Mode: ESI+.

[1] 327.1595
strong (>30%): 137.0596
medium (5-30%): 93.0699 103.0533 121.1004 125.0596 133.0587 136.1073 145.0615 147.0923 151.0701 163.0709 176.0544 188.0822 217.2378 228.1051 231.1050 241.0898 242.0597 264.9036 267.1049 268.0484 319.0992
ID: Fragments: 137.0596 C8H9O2+, 121.1004 C9H13+. Likely formula C20H22O4 ([M+H]+, ion C20H23O4+). Some main peaks are unassigned, so the spectrum may be mixed. RT 3.1 min.

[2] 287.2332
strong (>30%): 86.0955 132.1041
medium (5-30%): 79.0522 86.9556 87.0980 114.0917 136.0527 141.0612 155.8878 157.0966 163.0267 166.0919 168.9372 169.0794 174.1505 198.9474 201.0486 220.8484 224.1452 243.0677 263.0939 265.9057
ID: Fragment formulas: 157.0966 C7H13N2O2+, 114.0917 C6H12NO+, 86.0955 C5H12N+. Ion formula probably C15H31N2O3+. Estimated probability 0.56. RT 3.3 min.
Structure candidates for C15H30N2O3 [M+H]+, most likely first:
4-methyl-2-(octan-2-ylcarbamoylamino)pentanoic acid, CCCCCCC(C)NC(=O)NC(CC(C)C)C(=O)O 0.15
4-methyl-2-(octylcarbamoylamino)pentanoic acid, CCCCCCCCNC(=O)NC(CC(C)C)C(=O)O 0.09
CCC(C)C(NC(=O)NC(C)CCCC(C)C)C(=O)O 0.07
none of these 0.69

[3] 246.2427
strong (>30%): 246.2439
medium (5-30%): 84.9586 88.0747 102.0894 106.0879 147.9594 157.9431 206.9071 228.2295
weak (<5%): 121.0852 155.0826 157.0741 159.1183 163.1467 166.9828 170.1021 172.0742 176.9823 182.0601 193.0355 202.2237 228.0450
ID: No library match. No formula scored well. By mass alone: 88.0747 C4H10NO+. RT 3.6 min.

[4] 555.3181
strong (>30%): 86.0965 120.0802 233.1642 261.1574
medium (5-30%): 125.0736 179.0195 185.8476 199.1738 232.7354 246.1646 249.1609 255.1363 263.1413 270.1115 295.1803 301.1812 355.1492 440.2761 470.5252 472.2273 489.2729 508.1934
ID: Peaks explained: 261.1574 C15H21N2O2+, 233.1642 C14H21N2O+, 120.0802 C8H10N+, 86.0965 C5H12N+. Ion formula probably C30H43N4O6+. Estimated probability 0.80. RT 3.0 min.

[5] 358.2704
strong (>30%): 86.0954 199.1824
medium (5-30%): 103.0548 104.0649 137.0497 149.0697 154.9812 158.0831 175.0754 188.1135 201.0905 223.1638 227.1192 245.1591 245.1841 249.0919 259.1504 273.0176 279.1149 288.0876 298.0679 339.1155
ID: The ion is C18H36N3O4+. This scan alone may not settle the call. Estimated probability 0.93. RT 2.7 min.
Structure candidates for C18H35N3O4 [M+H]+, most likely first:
Leu-leu-leu, CC(C)CC(N)C(=O)NC(CC(C)C)C(=O)NC(CC(C)C)C(=O)O 0.29
Ile-Ile-Ile, CCC(C)C(N)C(=O)NC(C(=O)NC(C(=O)O)C(C)CC)C(C)CC 0.09
Leu-Ile-Ile, CCC(C)C(NC(=O)C(NC(=O)C(N)CC(C)C)C(C)CC)C(=O)O 0.05
Leu-Leu-Ile, CCC(C)C(NC(=O)C(CC(C)C)NC(=O)C(N)CC(C)C)C(=O)O 0.04
Ile-Ile-Leu, CCC(C)C(N)C(=O)NC(C(=O)NC(CC(C)C)C(=O)O)C(C)CC 0.03
none of these 0.50

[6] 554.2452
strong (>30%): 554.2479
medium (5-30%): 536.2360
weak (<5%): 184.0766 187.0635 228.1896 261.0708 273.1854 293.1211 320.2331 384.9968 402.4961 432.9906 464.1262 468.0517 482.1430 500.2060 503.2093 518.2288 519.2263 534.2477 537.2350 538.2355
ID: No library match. Tentative formulas, best first: C30H34F2N3O5+ (score 0.17, explains 52%). RT 4.0 min.

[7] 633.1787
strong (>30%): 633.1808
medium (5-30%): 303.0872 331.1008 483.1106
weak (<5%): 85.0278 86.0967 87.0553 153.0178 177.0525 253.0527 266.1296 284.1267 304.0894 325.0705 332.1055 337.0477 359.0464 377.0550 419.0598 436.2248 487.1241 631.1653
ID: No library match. No formula scored well. By mass alone: 87.0553 C3H7N2O+, 86.0967 C5H12N+, 85.0278 C4H5O2+. RT 2.8 min.

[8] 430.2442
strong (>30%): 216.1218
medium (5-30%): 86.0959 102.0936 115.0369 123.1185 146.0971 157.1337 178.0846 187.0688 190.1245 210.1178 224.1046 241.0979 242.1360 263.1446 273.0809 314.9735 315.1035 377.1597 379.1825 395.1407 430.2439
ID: Ion formula probably C21H36NO8+. This scan alone may not settle the call. RT 2.8 min.

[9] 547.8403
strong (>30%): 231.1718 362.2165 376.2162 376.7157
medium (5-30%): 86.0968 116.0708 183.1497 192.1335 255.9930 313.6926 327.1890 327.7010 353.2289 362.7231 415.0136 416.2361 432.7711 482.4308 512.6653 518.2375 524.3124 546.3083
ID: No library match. No formula scored well. By mass alone: 116.0708 C5H10NO2+, 86.0968 C5H12N+. RT 3.0 min.

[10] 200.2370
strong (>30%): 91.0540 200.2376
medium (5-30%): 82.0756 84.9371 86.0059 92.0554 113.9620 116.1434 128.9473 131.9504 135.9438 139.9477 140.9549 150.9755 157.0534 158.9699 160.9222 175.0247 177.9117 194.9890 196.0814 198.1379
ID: Ion formula probably C13H30N+. RT 3.8 min.

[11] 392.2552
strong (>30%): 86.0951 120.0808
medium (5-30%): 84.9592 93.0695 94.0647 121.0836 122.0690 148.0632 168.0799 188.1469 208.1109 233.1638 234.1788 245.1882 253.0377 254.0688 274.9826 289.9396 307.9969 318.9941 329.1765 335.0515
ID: Assigned ions: 233.1638 C14H21N2O+, 208.1109 C15H14N+, 120.0808 C8H10N+. Likely formula C21H33N3O4 ([M+H]+, ion C21H34N3O4+). Estimated probability 0.83. RT 3.0 min.
Structure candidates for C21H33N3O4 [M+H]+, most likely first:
Leu-Phe-Leu, CC(C)CC(N)C(=O)NC(Cc1ccccc1)C(=O)NC(CC(C)C)C(=O)O 0.16
Leu-Leu-Phe, CC(C)CC(N)C(=O)NC(CC(C)C)C(=O)NC(Cc1ccccc1)C(=O)O 0.07
Ile-Phe-Ile, CCC(C)C(N)C(=O)NC(Cc1ccccc1)C(=O)NC(C(=O)O)C(C)CC 0.07
Leu-Phe-Ile, CCC(C)C(NC(=O)C(Cc1ccccc1)NC(=O)C(N)CC(C)C)C(=O)O 0.06
Phe-Ile-Leu, CCC(C)C(NC(=O)C(N)Cc1ccccc1)C(=O)NC(CC(C)C)C(=O)O 0.06
none of these 0.58

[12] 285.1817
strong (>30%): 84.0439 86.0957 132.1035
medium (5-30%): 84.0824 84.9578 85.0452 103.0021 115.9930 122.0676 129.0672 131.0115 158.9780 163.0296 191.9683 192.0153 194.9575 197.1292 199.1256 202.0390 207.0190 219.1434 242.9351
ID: Main product ions: 103.0021 C3H3O4+, 86.0957 C5H12N+, 84.0439 C4H6NO+. Ion formula probably C14H25N2O4+. RT 3.5 min.

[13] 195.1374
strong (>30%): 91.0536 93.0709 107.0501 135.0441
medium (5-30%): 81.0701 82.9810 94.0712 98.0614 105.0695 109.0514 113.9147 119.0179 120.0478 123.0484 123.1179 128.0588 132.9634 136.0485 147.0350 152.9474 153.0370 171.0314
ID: Peaks explained: 105.0695 C8H9+, 91.0536 C7H7+, 81.0701 C6H9+. Ion formula probably C12H19O2+. Some main peaks are unassigned, so the spectrum may be mixed. RT 4.1 min.

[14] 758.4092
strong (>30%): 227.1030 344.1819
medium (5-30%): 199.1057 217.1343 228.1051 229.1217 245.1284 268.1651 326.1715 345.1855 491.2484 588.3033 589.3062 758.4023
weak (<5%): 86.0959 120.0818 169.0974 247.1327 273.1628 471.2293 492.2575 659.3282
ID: Fragments: 589.3062 C31H45N2O9+, 491.2484 C24H35N4O7+, 268.1651 C13H22N3O3+, 245.1284 C14H17N2O2+, 229.1217 C15H17O2+. Likely formula C37H55N7O10 ([M+H]+, ion C37H56N7O10+). Likely class: Carboxylic acids and derivatives. Estimated probability 0.86. RT 2.8 min.
Structure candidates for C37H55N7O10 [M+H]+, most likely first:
CC(NC(=O)C(N)C(C)C)C(=O)N1CCCC1C(=O)NC(Cc1ccccc1)C(=O)N1CCCC1C(=O)NC(CCC(=O)O)C(=O)NC(C(=O)O)C(C)C (in silico) 0.22
none of these 0.78

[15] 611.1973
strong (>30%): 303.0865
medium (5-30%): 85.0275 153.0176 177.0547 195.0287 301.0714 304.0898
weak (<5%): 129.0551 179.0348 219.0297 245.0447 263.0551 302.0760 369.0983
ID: Fragments: 303.0865 C16H15O6+, 153.0176 C7H5O4+. Tentatively Hesperidin, COc1ccc(C2CC(=O)c3c(O)cc(OC4OC(COC5OC(C)C(O)C(O)C5O)C(O)C(O)C4O)cc3O2)cc1O or a related isomer (C28H34O15, [M+H]+). Likely class: Flavonoids. Estimated probability 0.52. RT 2.8 min.
Structure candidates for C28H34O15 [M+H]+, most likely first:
Hesperidin, COc1ccc(C2CC(=O)c3c(O)cc(OC4OC(COC5OC(C)C(O)C(O)C5O)C(O)C(O)C4O)cc3O2)cc1O 0.52
Neohesperidin, COc1ccc(C2CC(=O)c3c(O)cc(OC4OC(CO)C(O)C(O)C4OC4OC(C)C(O)C(O)C4O)cc3O2)cc1O 0.15
none of these 0.33

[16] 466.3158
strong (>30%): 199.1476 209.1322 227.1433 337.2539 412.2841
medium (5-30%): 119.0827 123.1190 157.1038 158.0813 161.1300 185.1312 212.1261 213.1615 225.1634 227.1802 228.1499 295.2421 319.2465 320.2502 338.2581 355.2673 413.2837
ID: Fragment formulas: 412.2841 C26H38NO3+, 227.1433 C16H19O+, 209.1322 C16H17+. Likely glycocholic acid, CC(CCC(=O)NCC(=O)O)C1CCC2C3C(O)CC4CC(O)CCC4(C)C3CC(O)C12C (C26H43NO6, [M+H]+). Estimated probability 0.85. RT 4.2 min.
Structure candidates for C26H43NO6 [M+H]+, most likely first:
glycocholic acid, CC(CCC(=O)NCC(=O)O)C1CCC2C3C(O)CC4CC(O)CCC4(C)C3CC(O)C12C 0.85
none of these 0.15

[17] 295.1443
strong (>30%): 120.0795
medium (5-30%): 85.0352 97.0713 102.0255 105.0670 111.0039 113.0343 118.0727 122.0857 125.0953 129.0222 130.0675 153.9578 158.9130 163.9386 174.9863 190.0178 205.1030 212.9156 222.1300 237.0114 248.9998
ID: Likely formula C18H18N2O2 ([M+H]+, ion C18H19N2O2+). Estimated probability 0.77. RT 3.5 min.

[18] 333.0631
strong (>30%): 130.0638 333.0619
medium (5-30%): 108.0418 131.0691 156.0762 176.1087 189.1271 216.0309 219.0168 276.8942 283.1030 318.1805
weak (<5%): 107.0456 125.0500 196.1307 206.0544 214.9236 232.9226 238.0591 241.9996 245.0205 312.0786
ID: Tentatively Sulfadimethoxine, COc1cc(NS(=O)(=O)c2ccc(N)cc2)nc(OC)n1 (C12H14N4O4S, [M+Na]+). Another ion of the same compound would help confirm this. Estimated probability 0.51. RT 3.4 min.

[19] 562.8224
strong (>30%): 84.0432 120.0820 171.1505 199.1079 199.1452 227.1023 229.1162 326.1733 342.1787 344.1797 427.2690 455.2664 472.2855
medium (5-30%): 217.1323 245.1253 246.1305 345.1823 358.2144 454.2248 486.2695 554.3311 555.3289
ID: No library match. No formula scored well. By mass alone: 84.0432 C4H6NO+. RT 3.1 min.

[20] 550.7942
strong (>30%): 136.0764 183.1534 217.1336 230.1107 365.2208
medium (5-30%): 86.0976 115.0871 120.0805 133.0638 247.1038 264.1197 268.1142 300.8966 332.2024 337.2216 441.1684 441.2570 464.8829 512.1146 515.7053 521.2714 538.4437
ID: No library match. No formula scored well. By mass alone: 120.0805 C8H10N+, 115.0871 C5H11N2O+. RT 2.9 min.

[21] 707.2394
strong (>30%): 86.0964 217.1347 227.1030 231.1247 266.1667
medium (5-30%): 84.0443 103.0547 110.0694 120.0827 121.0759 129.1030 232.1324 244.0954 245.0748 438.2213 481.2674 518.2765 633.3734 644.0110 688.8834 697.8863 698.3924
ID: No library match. No formula scored well. By mass alone: 121.0759 C7H9N2+, 103.0547 C8H7+, 86.0964 C5H12N+, 84.0443 C4H6NO+. RT 3.1 min.

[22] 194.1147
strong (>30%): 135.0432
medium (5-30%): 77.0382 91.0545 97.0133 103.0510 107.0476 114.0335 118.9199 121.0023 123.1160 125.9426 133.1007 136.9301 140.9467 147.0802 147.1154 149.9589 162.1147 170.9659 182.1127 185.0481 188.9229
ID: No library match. No formula scored well. By mass alone: 147.1154 C11H15+, 123.1160 C9H15+. RT 4.1 min.

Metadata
Species: Lactobacillus vaginalis
Instrument: maXis
Material: bacterial culture
Strain: Lactobacillus vaginalis EX336960VC11
Time: 72 h anaerobic incubation
Extract: methanol
Method: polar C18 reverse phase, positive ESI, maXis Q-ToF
Medium: fecal culture medium with bile salts
Project: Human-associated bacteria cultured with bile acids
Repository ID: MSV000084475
